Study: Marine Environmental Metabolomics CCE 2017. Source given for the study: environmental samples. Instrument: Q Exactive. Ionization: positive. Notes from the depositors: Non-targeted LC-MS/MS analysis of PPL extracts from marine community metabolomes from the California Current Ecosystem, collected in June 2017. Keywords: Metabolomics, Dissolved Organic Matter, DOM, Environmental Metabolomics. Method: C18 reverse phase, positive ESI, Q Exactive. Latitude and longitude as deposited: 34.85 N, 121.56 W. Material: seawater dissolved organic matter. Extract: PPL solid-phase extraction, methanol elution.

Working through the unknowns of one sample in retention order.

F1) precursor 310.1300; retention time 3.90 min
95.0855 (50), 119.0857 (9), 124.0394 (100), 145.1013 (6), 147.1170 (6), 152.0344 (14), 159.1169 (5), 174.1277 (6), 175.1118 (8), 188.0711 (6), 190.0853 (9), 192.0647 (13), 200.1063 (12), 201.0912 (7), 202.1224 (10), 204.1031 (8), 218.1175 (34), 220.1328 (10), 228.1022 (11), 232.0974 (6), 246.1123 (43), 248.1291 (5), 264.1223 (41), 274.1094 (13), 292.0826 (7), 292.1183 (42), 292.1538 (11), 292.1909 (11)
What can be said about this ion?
Reads as calcium adduct ion (CaC12H25NO4Na+).

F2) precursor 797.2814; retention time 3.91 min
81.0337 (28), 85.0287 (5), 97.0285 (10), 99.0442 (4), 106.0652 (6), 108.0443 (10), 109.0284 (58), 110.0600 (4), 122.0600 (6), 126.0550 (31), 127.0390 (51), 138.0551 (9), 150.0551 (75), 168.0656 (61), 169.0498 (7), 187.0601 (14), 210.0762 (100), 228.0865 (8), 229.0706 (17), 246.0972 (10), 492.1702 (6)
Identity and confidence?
Best ion formula, uncertain: C32H49N2O21+.
Peak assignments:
  81.0337 C5H5O+
  85.0287 C4H5O2+
  97.0285 C5H5O2+
  99.0442 C5H7O2+
  106.0652 C7H8N+
  108.0443 C6H6NO+
  109.0284 C6H5O2+
  110.0600 C6H8NO+
  122.0600 C7H8NO+
  126.0550 C6H8NO2+
  127.0390 C6H7O3+
  138.0551 C7H8NO2+
  150.0551 C8H8NO2+
  168.0656 C8H10NO3+
  169.0498 C8H9O4+
  187.0601 C8H11O5+
  210.0762 C10H12NO4+
  228.0865 C10H14NO5+
  229.0706 C10H13O6+
  246.0972 C10H16NO6+
  492.1702 C20H30NO13+

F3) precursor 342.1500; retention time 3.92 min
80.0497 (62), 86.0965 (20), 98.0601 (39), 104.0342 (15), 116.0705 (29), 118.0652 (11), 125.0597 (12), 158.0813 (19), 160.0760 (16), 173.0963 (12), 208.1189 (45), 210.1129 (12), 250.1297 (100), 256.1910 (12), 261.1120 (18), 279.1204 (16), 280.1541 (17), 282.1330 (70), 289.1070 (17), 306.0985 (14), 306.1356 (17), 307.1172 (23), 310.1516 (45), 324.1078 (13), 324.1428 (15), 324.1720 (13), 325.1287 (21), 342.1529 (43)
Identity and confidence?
Reads as calcium adduct ion (CaC11H30N2O5S+).

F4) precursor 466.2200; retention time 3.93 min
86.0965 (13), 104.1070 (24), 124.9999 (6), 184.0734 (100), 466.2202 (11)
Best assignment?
Best ion formula, uncertain: C20H37NO9P+.
Peak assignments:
  86.0965 C5H12N+
  104.1070 C5H14NO+
  124.9999 C2H6O4P+
  184.0734 C5H15NO4P+
  466.2202 C20H37NO9P+ (precursor)

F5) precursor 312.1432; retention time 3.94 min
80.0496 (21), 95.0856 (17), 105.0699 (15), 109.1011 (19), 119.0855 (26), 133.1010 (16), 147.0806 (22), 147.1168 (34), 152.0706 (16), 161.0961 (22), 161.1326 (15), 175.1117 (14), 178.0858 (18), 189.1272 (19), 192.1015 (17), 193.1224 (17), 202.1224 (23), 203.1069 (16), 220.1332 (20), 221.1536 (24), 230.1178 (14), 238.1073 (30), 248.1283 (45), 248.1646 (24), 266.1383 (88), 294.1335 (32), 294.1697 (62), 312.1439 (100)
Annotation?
C15H22NO6+; most likely C15H21NO6 as [M+H]+. No structure assigned.
Peak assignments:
  80.0496 C5H6N+
  95.0856 C7H11+
  105.0699 C8H9+
  109.1011 C8H13+
  119.0855 C9H11+
  147.0806 C10H11O+
  147.1168 C11H15+
  152.0706 C8H10NO2+
  161.0961 C11H13O+
  161.1326 C12H17+
  175.1117 C12H15O+
  178.0858 C10H12NO2+
  189.1272 C13H17O+
  192.1015 C11H14NO2+
  193.1224 C12H17O2+
  202.1224 C13H16NO+
  203.1069 C13H15O2+
  220.1332 C13H18NO2+
  221.1536 C14H21O2+
  230.1178 C14H16NO2+
  238.1073 C12H16NO4+
  248.1283 C14H18NO3+
  266.1383 C14H20NO4+
  294.1335 C15H20NO5+
  312.1439 C15H22NO6+ (precursor)
Candidates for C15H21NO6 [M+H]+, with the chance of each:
  Domoic acid, CC(=CC=CC(C)C(=O)O)C1CNC(C(=O)O)C1CC(=O)O: 0.22
  not listed: 0.78

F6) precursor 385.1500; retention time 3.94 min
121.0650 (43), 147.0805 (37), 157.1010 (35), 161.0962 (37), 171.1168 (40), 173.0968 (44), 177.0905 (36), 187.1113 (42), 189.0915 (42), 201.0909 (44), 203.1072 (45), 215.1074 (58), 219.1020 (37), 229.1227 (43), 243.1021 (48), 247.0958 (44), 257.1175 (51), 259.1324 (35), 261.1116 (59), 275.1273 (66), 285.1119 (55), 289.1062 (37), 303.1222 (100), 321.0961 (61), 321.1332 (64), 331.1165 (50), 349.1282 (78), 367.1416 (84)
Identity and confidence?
C18H25O9+; most likely C18H24O9 as [M+H]+. No structure assigned.
Peak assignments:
  121.0650 C8H9O+
  147.0805 C10H11O+
  157.1010 C12H13+
  161.0962 C11H13O+
  171.1168 C13H15+
  173.0968 C12H13O+
  177.0905 C11H13O2+
  187.1113 C13H15O+
  189.0915 C12H13O2+
  201.0909 C13H13O2+
  203.1072 C13H15O2+
  215.1074 C14H15O2+
  219.1020 C13H15O3+
  229.1227 C15H17O2+
  243.1021 C15H15O3+
  247.0958 C14H15O4+
  257.1175 C16H17O3+
  259.1324 C16H19O3+
  261.1116 C15H17O4+
  275.1273 C16H19O4+
  285.1119 C17H17O4+
  289.1062 C16H17O5+
  303.1222 C17H19O5+
  321.0961 C16H17O7+
  321.1332 C17H21O6+
  331.1165 C18H19O6+
  349.1282 C18H21O7+

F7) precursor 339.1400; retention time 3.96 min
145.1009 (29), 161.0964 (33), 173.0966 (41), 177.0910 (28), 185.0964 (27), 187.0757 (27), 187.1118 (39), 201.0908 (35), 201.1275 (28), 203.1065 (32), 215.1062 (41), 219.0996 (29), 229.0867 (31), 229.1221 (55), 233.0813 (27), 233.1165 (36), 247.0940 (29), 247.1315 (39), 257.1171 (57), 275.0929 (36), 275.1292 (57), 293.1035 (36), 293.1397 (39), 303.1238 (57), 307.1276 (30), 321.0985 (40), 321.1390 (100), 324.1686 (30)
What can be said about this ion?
Reads as calcium adduct ion (CaC17H28O2Cl+).

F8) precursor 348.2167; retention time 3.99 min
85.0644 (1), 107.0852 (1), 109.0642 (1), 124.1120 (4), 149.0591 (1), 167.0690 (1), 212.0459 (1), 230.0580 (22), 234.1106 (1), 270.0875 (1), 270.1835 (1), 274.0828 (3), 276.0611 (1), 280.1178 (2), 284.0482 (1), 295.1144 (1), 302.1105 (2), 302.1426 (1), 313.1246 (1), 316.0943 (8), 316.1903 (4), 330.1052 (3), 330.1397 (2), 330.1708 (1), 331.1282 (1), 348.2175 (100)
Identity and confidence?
Best ion formula, uncertain: C20H30NO4+. A better scan would help confirm this.

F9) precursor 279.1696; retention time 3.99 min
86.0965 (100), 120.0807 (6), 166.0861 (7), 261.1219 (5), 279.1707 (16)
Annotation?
Tentatively H-Leu-Phe-OH, CC(C)CC(N)C(=O)NC(Cc1ccccc1)C(=O)O or a related isomer (C15H22N2O3, [M+H]+). Class: Carboxylic acids and derivatives.
Peak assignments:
  86.0965 C5H12N+
  120.0807 C8H10N+
  166.0861 C9H12NO2+
  279.1707 C15H23N2O3+ (precursor)
Candidates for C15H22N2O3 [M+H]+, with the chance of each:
  H-Leu-Phe-OH, CC(C)CC(N)C(=O)NC(Cc1ccccc1)C(=O)O: 0.27
  H-Ile-Phe, CCC(C)C(N)C(=O)NC(Cc1ccccc1)C(=O)O: 0.07
  not listed: 0.66

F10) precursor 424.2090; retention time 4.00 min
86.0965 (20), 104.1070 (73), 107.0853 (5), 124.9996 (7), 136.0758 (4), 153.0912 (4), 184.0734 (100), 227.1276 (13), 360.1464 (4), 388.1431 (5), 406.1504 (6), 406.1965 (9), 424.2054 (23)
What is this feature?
C18H35NO8P+; most likely C18H34NO8P as [M+H]+. No structure assigned. Class: Glycerophospholipids.
Peak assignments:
  86.0965 C5H12N+
  104.1070 C5H14NO+
  107.0853 C8H11+
  124.9996 C2H6O4P+
  136.0758 C8H10NO+
  153.0912 C9H13O2+
  184.0734 C5H15NO4P+
  227.1276 C12H19O4+
  424.2054 C18H35NO8P+ (precursor)

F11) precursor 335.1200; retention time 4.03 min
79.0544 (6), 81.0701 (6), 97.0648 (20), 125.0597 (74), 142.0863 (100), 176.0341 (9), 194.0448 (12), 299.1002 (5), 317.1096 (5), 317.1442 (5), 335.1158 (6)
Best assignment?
Fragments with one fitting formula: 142.0863 C7H12NO2+, 125.0597 C7H9O2+, 97.0648 C6H9O+, 81.0701 C6H9+, 79.0544 C6H7+. Candidate ion formulas, none certain: C11H19N4O8+ 0.31; C17H17F2N2O3+ 0.10.

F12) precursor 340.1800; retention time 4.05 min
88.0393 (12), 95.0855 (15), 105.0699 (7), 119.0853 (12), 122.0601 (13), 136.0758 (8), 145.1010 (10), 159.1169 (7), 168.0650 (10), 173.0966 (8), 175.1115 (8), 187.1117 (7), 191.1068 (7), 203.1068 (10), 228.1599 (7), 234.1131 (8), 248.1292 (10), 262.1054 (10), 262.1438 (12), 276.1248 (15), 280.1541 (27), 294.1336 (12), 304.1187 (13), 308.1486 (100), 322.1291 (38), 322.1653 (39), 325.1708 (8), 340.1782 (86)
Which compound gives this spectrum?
Fragments with one fitting formula: 159.1169 C12H15+, 136.0758 C8H10NO+, 122.0601 C7H8NO+, 119.0853 C9H11+, 105.0699 C8H9+, 95.0855 C7H11+, 88.0393 C3H6NO2+.

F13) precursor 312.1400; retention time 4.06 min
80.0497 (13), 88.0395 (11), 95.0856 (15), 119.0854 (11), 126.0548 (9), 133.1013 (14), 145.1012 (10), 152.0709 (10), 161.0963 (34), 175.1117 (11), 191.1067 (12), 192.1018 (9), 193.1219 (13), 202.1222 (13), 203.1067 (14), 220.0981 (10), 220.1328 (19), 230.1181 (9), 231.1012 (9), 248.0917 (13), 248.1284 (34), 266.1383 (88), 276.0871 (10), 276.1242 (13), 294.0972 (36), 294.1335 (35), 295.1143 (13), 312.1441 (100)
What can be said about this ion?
Mass differences fit NH3 to 295.1143. Fragments with one fitting formula: 126.0548 C6H8NO2+, 119.0854 C9H11+, 95.0856 C7H11+, 88.0395 C3H6NO2+, 80.0497 C5H6N+.

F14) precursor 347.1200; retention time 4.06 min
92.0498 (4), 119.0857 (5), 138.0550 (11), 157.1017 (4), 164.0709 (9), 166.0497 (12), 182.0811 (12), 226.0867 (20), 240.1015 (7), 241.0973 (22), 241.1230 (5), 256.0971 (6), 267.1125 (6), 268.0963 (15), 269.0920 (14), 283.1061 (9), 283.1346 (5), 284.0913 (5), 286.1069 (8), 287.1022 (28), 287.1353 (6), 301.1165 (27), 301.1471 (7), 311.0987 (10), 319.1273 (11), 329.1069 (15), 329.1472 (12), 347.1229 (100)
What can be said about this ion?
Reads as calcium adduct ion (CaC17H24N2OCl+).

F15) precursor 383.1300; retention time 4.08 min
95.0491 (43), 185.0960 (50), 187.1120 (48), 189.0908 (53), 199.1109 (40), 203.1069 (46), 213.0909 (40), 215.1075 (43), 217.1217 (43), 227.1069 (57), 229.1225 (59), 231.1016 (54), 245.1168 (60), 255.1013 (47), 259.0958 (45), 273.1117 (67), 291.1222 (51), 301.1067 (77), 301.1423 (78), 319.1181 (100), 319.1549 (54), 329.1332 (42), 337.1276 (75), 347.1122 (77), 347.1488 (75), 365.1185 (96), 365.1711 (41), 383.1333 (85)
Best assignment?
Reads as calcium adduct ion (CaC18H28O4Cl+).

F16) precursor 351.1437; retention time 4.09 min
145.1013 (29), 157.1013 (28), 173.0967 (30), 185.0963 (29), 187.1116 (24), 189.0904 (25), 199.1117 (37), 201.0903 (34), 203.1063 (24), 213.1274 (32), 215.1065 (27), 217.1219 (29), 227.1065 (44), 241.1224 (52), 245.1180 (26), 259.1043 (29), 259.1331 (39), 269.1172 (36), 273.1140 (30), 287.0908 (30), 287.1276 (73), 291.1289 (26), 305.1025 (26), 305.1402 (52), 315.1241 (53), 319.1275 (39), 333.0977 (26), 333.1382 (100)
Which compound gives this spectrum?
Mass differences fit 2 H2O to 315.1241, C2H6O to 305.1025, CH2O2 + H2O to 287.1276, C6H10O5 to 189.0904. Fragments with one fitting formula: 157.1013 C12H13+.

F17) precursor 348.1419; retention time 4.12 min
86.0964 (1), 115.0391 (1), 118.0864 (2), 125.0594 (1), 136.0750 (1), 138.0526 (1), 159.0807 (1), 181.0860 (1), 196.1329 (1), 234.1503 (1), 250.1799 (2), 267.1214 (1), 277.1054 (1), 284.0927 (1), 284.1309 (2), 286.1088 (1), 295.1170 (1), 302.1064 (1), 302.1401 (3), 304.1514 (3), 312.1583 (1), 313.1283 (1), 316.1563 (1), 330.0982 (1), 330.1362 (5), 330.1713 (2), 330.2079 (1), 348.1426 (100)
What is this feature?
Best ion formula, uncertain: C16H23NNaO6+. This ion alone may not settle the call.

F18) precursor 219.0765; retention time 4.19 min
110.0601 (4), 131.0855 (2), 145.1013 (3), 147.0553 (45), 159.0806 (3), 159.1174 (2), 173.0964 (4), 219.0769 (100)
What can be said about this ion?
Tentatively O=C(O)CCn1cnc2ccccc2c1=O or a related isomer (C11H10N2O3, [M+H]+). Class: Diazanaphthalenes.
Peak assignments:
  110.0601 C6H8NO+
  131.0855 C10H11+
  147.0553 C8H7N2O+
  219.0769 C11H11N2O3+ (precursor)
Candidates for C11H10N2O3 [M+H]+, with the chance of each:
  O=C(O)CCn1cnc2ccccc2c1=O: 0.13
  not listed: 0.87

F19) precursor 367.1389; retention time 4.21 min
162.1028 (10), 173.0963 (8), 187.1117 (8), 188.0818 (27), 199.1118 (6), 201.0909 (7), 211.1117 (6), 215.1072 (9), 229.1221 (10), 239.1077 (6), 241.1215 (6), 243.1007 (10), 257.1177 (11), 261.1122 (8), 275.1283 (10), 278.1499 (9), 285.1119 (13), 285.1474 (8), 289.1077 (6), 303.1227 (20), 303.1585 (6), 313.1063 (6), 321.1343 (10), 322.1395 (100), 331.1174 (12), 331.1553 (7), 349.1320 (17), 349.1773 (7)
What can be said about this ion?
The ion is C18H23O8+. A better scan would help confirm this.
